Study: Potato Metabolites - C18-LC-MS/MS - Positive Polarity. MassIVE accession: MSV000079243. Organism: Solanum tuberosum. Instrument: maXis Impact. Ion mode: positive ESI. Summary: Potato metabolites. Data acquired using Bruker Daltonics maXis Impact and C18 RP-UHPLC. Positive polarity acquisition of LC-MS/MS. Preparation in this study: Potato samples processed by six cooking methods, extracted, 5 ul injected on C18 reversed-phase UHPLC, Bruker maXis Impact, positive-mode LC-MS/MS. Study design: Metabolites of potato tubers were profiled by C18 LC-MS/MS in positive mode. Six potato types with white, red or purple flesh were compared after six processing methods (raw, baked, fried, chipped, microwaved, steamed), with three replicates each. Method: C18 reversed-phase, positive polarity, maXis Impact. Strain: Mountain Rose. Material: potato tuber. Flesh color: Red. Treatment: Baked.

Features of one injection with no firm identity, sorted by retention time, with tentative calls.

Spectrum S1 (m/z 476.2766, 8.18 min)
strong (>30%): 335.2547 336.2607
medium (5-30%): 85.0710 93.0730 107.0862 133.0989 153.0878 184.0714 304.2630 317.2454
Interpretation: Tentative composition C23H43NO7P+. Likely class: Glycerophospholipids. Estimated probability 0.80.
Assigned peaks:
m/z 335.2547 C21H35O3+ (loss of C2H8NO4P)
m/z 317.2454 C21H33O2+ (loss of C2H10NO5P)
m/z 304.2630 C20H34NO+ (loss of C3H9O6P)
m/z 107.0862 C8H11+

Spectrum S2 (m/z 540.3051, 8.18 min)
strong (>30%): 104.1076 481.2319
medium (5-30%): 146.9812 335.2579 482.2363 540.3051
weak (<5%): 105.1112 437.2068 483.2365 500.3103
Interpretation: Likely formula C26H48NO7P ([M+Na]+, ion C26H48NNaO7P+). Likely class: Glycerophospholipids. Estimated probability 0.95.
Assigned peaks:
m/z 540.3051 C26H48NNaO7P+ (precursor)
m/z 481.2319 C23H39NaO7P+ (loss of C3H9N)
m/z 146.9812 C2H5NaO4P+
m/z 104.1076 C5H14NO+

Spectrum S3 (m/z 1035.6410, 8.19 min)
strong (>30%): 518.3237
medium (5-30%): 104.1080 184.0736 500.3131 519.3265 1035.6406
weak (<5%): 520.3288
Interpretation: Tentative composition C52H97N2O14P2+. Likely class: Glycerophospholipids. Estimated probability 0.76.
Assigned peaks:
m/z 1035.6406 C52H97N2O14P2+ (precursor)
m/z 184.0736 C5H15NO4P+
m/z 104.1080 C5H14NO+

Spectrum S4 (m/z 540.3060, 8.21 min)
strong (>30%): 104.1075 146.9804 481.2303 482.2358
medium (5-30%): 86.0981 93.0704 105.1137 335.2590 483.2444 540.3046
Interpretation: Likely formula C26H48NO7P ([M+Na]+, ion C26H48NNaO7P+). Likely class: Glycerophospholipids. Estimated probability 0.93.
Assigned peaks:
m/z 540.3046 C26H48NNaO7P+ (precursor)
m/z 483.2444 C23H41NaO7P+ (loss of C3H7N)
m/z 481.2303 C23H39NaO7P+ (loss of C3H9N)
m/z 335.2590 C21H35O3+
m/z 146.9804 C2H5NaO4P+
m/z 104.1075 C5H14NO+
m/z 93.0704 C7H9+

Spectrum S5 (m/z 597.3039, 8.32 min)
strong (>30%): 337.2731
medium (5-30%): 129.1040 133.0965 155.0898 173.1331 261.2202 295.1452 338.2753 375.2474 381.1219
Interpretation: Fragments with one fitting formula: 173.1331 C13H17+.

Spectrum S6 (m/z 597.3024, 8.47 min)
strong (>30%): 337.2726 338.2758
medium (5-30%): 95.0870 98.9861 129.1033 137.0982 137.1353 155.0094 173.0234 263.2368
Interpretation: A weak lead: LPI 18:2, C27H49O12P, [M+H]+. Estimated probability 0.63.
Assigned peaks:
m/z 337.2726 C21H37O3+
m/z 263.2368 C18H31O+
m/z 155.0094 C3H8O5P+

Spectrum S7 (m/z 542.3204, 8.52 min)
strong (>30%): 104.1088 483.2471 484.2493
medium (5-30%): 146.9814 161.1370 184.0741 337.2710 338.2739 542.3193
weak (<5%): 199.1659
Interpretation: Likely formula C26H50NO7P ([M+Na]+, ion C26H50NNaO7P+). Estimated probability 0.96.
Assigned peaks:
m/z 542.3193 C26H50NNaO7P+ (precursor)
m/z 483.2471 C23H41NaO7P+ (loss of C3H9N)
m/z 146.9814 C2H5NaO4P+

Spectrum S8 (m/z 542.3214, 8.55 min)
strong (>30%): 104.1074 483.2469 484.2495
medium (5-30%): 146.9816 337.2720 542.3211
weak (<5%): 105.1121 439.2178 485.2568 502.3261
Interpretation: Likely formula C26H50NO7P ([M+Na]+, ion C26H50NNaO7P+). Likely class: Glycerophospholipids. Estimated probability 0.97.
Assigned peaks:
m/z 542.3211 C26H50NNaO7P+ (precursor)
m/z 483.2469 C23H41NaO7P+ (loss of C3H9N)
m/z 439.2178 C21H37NaO6P+ (loss of C5H13NO)
m/z 146.9816 C2H5NaO4P+
m/z 104.1074 C5H14NO+

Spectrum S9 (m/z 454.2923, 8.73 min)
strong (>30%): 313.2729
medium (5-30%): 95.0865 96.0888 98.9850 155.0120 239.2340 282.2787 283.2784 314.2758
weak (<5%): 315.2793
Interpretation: Likely the lipid LPE 16:0 (C21H44NO7P, [M+H]+). Estimated probability 0.80.
Assigned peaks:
m/z 313.2729 C19H37O3+ (loss of C2H8NO4P)
m/z 282.2787 C18H36NO+ (loss of C3H9O6P)
m/z 98.9850 H4O4P+
m/z 95.0865 C7H11+

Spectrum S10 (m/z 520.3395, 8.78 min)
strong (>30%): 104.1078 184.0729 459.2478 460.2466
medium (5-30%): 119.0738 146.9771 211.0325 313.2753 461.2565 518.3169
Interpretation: Tentative composition C26H51NO7P+.

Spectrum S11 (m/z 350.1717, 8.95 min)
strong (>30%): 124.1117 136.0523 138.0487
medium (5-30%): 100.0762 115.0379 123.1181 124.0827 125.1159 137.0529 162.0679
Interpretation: Fragments with one fitting formula: 123.1181 C9H15+.

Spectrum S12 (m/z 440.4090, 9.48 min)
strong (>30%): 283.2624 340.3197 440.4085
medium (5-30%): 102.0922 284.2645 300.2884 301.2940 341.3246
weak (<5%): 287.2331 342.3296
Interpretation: Likely formula C27H53NO3 ([M+H]+, ion C27H54NO3+). Estimated probability 0.89.
Structure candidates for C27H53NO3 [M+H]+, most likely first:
20% CCCCCCCCCCCCCCCC(=O)OCCN1C(C)(C)CC(O)CC1(C)C (in silico)
80% none of these
Assigned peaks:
m/z 440.4085 C27H54NO3+ (precursor)
m/z 340.3197 C21H42NO2+ (loss of C6H12O)
m/z 300.2884 C18H38NO2+ (loss of C9H16O)
m/z 283.2624 C18H35O2+ (loss of C9H19NO)
m/z 102.0922 C5H12NO+

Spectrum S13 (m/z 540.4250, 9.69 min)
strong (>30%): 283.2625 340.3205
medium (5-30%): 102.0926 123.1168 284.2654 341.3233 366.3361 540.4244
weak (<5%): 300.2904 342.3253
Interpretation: Likely formula C31H57NO6 ([M+H]+, ion C31H58NO6+). Estimated probability 0.81.
Structure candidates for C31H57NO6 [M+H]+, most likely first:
23% CCCCCCCCCCCCCCCC(=O)OCCN1C(C)(C)CC(OC(=O)CCC(=O)O)CC1(C)C (in silico)
77% none of these
Assigned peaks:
m/z 540.4244 C31H58NO6+ (precursor)
m/z 366.3361 C23H44NO2+ (loss of C8H14O4)
m/z 340.3205 C21H42NO2+
m/z 283.2625 C18H35O2+
m/z 123.1168 C9H15+
m/z 102.0926 C5H12NO+

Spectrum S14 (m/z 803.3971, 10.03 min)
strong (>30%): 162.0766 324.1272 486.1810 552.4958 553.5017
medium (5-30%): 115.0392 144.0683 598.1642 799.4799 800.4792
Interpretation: Fragments with one fitting formula: 115.0392 C5H7O3+.

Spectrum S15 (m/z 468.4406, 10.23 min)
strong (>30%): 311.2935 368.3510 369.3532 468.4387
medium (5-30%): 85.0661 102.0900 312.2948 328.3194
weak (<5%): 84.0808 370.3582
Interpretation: Tentatively CCCCCCCCCCCCCCCCCC(=O)OCCN1C(C)(C)CC(O)CC1(C)C or a related isomer (C29H57NO3, [M+H]+). Likely class: Fatty Acyls. Estimated probability 0.60.
Structure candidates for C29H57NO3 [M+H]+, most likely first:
60% CCCCCCCCCCCCCCCCCC(=O)OCCN1C(C)(C)CC(O)CC1(C)C
40% none of these
Assigned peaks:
m/z 468.4387 C29H58NO3+ (precursor)
m/z 368.3510 C23H46NO2+ (loss of C6H12O)
m/z 328.3194 C20H42NO2+ (loss of C9H16O)
m/z 311.2935 C20H39O2+ (loss of C9H19NO)
m/z 102.0900 C5H12NO+
m/z 85.0661 C5H9O+
m/z 84.0808 C5H10N+

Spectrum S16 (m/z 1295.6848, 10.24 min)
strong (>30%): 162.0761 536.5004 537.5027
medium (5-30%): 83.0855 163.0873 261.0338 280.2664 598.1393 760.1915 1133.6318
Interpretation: Losses from the precursor: C6H10O5 to 1133.6318. Fragments with one fitting formula: 83.0855 C6H11+.

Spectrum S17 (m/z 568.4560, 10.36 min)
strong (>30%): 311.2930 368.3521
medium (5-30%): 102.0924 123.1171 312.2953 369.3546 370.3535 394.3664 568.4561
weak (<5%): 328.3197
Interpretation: Likely formula C33H61NO6 ([M+H]+, ion C33H62NO6+). Estimated probability 0.83.
Structure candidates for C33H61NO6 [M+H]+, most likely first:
21% CCCCCCCCCCCCCCCCCC(=O)OCCN1C(C)(C)CC(OC(=O)CCC(=O)O)CC1(C)C (in silico)
79% none of these
Assigned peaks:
m/z 568.4561 C33H62NO6+ (precursor)
m/z 394.3664 C25H48NO2+ (loss of C8H14O4)
m/z 368.3521 C23H46NO2+
m/z 328.3197 C20H42NO2+
m/z 311.2930 C20H39O2+
m/z 123.1171 C9H15+
m/z 102.0924 C5H12NO+

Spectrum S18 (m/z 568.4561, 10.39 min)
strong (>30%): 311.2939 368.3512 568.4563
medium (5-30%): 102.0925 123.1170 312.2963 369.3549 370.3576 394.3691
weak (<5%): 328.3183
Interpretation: Likely formula C33H61NO6 ([M+H]+, ion C33H62NO6+). Estimated probability 0.85.
Structure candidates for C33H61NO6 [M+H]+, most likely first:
21% CCCCCCCCCCCCCCCCCC(=O)OCCN1C(C)(C)CC(OC(=O)CCC(=O)O)CC1(C)C (in silico)
79% none of these
Assigned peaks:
m/z 568.4563 C33H62NO6+ (precursor)
m/z 394.3691 C25H48NO2+ (loss of C8H14O4)
m/z 368.3512 C23H46NO2+
m/z 311.2939 C20H39O2+
m/z 123.1170 C9H15+
m/z 102.0925 C5H12NO+

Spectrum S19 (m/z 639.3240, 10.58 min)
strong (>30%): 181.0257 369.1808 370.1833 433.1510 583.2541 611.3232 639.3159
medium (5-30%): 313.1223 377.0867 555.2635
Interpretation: Unknown.

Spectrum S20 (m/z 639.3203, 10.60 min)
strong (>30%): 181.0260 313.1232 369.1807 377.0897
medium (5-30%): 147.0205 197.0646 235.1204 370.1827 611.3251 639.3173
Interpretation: Losses from the precursor: CO to 611.3251.

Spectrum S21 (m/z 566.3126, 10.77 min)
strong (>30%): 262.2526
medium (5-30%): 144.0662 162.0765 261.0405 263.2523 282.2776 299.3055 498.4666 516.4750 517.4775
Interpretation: Not annotated.

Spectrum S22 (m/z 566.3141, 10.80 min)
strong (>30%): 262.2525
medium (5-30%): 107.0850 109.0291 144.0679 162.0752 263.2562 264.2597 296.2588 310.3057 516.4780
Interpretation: Unknown.

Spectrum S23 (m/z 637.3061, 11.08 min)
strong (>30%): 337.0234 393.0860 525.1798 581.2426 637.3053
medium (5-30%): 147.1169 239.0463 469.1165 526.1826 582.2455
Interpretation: Tentative composition C23H46N6NaO13+. This scan alone may not settle the call. Estimated probability 0.51.
Assigned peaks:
m/z 637.3053 C23H46N6NaO13+ (precursor)
m/z 581.2426 C19H38N6NaO13+ (loss of C4H8)
m/z 525.1798 C15H30N6NaO13+ (loss of C8H16)
m/z 469.1165 C11H22N6NaO13+ (loss of C12H24)
m/z 147.1169 C11H15+

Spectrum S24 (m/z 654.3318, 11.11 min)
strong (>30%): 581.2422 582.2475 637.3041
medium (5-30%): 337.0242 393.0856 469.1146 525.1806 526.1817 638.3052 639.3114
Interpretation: Tentative composition C33H54NO8P2+. The call may need more than this one scan. Estimated probability 0.61.
Assigned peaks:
m/z 637.3041 C33H51O8P2+ (loss of NH3)
m/z 581.2422 C29H43O8P2+ (loss of C4H11N)
m/z 525.1806 C25H35O8P2+ (loss of C8H19N)
m/z 469.1146 C21H27O8P2+ (loss of C12H27N)
m/z 393.0856 C15H23O8P2+

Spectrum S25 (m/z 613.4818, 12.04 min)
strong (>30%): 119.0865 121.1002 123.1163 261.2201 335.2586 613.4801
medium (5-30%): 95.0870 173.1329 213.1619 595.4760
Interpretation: Likely formula C39H64O5 ([M+H]+, ion C39H65O5+). Likely class: Glycerolipids. Estimated probability 0.85.
Assigned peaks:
m/z 613.4801 C39H65O5+ (precursor)
m/z 595.4760 C39H63O4+ (loss of H2O)
m/z 335.2586 C21H35O3+
m/z 261.2201 C18H29O+
m/z 213.1619 C16H21+
m/z 173.1329 C13H17+
m/z 123.1163 C9H15+
m/z 121.1002 C9H13+
m/z 119.0865 C9H11+

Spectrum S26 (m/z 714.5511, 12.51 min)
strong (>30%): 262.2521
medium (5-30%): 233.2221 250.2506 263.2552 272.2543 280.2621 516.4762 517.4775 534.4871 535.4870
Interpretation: A weak lead: HexCer 34:2;O3, C40H75NO9, [M+H]+. Estimated probability 0.52.
Assigned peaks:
m/z 535.4870 C38H63O+ (loss of C2H13NO8)
m/z 534.4871 C34H64NO3+ (loss of C6H12O6)
m/z 516.4762 C34H62NO2+ (loss of C6H14O7)
m/z 280.2621 C18H34NO+
m/z 262.2521 C18H32N+
m/z 250.2506 C17H32N+

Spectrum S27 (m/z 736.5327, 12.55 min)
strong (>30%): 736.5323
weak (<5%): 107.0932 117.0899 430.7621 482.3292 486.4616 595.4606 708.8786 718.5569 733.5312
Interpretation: Tentative composition C40H75NNaO9+. Another ion of the same compound would help confirm this.

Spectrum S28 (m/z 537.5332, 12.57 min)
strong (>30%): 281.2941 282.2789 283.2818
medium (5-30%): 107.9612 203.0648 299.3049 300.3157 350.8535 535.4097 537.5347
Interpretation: Likely formula C34H68N2O2 ([M+H]+, ion C34H69N2O2+). This scan alone may not settle the call. Estimated probability 0.73.
Structure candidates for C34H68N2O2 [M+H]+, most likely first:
23% N-[2-(hexadecanoylamino)ethyl]hexadecanamide, CCCCCCCCCCCCCCCC(=O)NCCNC(=O)CCCCCCCCCCCCCCC
5% 2-hexyl-N-[2-(2-hexyldecanoylamino)ethyl]decanamide, CCCCCCCCC(CCCCCC)C(=O)NCCNC(=O)C(CCCCCC)CCCCCCCC
72% none of these
Assigned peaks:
m/z 537.5347 C34H69N2O2+ (precursor)
m/z 299.3049 C18H39N2O+
m/z 282.2789 C18H36NO+
m/z 281.2941 C18H37N2+

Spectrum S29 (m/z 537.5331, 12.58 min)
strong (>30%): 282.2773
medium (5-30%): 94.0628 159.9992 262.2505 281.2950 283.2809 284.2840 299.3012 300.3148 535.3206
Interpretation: Likely formula C34H68N2O2 ([M+H]+, ion C34H69N2O2+). This scan alone may not settle the call. Estimated probability 0.74.
Structure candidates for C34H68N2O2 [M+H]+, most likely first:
18% N-[2-(hexadecanoylamino)ethyl]hexadecanamide, CCCCCCCCCCCCCCCC(=O)NCCNC(=O)CCCCCCCCCCCCCCC
3% 2-hexyl-N-[2-(2-hexyldecanoylamino)ethyl]decanamide, CCCCCCCCC(CCCCCC)C(=O)NCCNC(=O)C(CCCCCC)CCCCCCCC
79% none of these
Assigned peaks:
m/z 282.2773 C18H36NO+
m/z 281.2950 C18H37N2+
m/z 262.2505 C18H32N+

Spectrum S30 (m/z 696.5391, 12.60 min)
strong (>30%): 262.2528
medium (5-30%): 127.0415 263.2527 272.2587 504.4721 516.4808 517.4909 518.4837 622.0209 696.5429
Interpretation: Likely formula C40H73NO8 ([M+H]+, ion C40H74NO8+). Likely class: Sphingolipids. Estimated probability 0.80.
Assigned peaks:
m/z 696.5429 C40H74NO8+ (precursor)
m/z 516.4808 C34H62NO2+ (loss of C6H12O6)
m/z 272.2587 C16H34NO2+
m/z 262.2528 C18H32N+

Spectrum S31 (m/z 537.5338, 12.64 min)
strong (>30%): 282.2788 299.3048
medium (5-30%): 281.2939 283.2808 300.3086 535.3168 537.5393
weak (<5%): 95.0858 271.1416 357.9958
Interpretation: Likely formula C34H68N2O2 ([M+H]+, ion C34H69N2O2+). This scan alone may not settle the call. Estimated probability 0.74.
Structure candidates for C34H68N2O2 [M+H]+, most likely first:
18% N-[2-(hexadecanoylamino)ethyl]hexadecanamide, CCCCCCCCCCCCCCCC(=O)NCCNC(=O)CCCCCCCCCCCCCCC
3% 2-hexyl-N-[2-(2-hexyldecanoylamino)ethyl]decanamide, CCCCCCCCC(CCCCCC)C(=O)NCCNC(=O)C(CCCCCC)CCCCCCCC
79% none of these
Assigned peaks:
m/z 537.5393 C34H69N2O2+ (precursor)
m/z 299.3048 C18H39N2O+
m/z 282.2788 C18H36NO+
m/z 281.2939 C18H37N2+

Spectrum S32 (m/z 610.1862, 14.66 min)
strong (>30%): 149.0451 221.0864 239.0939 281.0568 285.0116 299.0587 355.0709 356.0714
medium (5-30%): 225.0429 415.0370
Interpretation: Reads as siloxane background ion. This scan alone may not settle the call. Estimated probability 0.93.
